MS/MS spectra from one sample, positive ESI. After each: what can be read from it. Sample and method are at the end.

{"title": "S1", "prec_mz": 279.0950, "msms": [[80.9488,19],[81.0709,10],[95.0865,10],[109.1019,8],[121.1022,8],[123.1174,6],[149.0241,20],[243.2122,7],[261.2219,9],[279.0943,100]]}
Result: Fragments with one fitting formula: 95.0865 C7H11+, 81.0709 C6H9+. Formula: undetermined. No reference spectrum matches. The spectrum may be mixed. RT 22.2 min. Collision energy 25.

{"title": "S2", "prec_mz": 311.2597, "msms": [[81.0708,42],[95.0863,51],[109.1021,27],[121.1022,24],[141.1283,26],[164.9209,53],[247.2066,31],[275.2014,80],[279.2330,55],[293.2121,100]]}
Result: Ion formula probably C19H35O3+. This spectrum alone may not be enough to confirm it. The spectrum may be mixed. RT 22.2 min. Collision energy 25.
Peaks: 141.1283 C9H17O+ (loss of C10H18O2) | 121.1022 C9H13+ (loss of C10H22O3) | 109.1021 C8H13+ | 95.0863 C7H11+ | 81.0708 C6H9+

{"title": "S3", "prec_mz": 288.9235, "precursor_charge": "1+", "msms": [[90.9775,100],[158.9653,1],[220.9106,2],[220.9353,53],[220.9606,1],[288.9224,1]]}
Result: Likely inorganic or metal-containing ion. RT 22.2 min. Collision energy 25.

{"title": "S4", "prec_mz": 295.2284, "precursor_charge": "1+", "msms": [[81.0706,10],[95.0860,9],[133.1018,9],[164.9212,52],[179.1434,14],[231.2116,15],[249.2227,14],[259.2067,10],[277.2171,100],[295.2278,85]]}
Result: Composition C18H31O3+; not identified further. RT 22.2 min. Collision energy 25.

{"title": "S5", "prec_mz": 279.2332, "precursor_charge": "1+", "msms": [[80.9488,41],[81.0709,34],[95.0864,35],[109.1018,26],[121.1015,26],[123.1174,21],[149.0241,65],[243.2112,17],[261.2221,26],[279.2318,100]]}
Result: Composition C18H31O2+; not identified further. Class: Fatty Acyls. The spectrum may be mixed. RT 22.2 min. Collision energy 25.
Peaks: 279.2318 precursor | 123.1174 C9H15+ (loss of C9H16O2) | 121.1015 C9H13+ (loss of C9H18O2) | 109.1018 C8H13+ (loss of C10H18O2) | 95.0864 C7H11+ (loss of C11H20O2) | 81.0709 C6H9+ (loss of C12H22O2)

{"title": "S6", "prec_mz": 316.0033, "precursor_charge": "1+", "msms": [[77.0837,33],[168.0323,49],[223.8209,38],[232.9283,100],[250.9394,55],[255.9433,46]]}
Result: Likely inorganic or metal-containing ion. RT 22.2 min. Collision energy 25.

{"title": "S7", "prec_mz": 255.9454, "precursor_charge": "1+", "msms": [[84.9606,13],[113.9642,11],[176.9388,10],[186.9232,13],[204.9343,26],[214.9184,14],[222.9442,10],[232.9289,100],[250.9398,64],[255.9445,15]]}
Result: Likely inorganic or metal-containing ion. The spectrum may be mixed. RT 22.2 min. Collision energy 25.

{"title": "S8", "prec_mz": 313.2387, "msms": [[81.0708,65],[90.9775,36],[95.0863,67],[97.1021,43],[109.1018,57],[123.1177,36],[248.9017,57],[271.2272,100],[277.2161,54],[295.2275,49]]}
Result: Composition C18H33O4+; not identified further. This scan alone may not settle the call. The spectrum may be mixed. RT 22.2 min. Collision energy 25.
Peaks: 123.1177 C9H15+ (loss of C9H18O4) | 109.1018 C8H13+ | 97.1021 C7H13+ | 95.0863 C7H11+ | 81.0708 C6H9+

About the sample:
Organism or sample type: Mus musculus
Mass spectrometer: Thermo Q Exactive Plus Orbitrap
Study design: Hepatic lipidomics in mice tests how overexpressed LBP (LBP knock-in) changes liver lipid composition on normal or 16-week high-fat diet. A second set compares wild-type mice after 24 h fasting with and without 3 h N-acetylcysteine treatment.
Material: liver
Genotype: wild type
Method: positive mode, reversed phase C18
Time: 16 weeks
Treatment: normal diet
Study: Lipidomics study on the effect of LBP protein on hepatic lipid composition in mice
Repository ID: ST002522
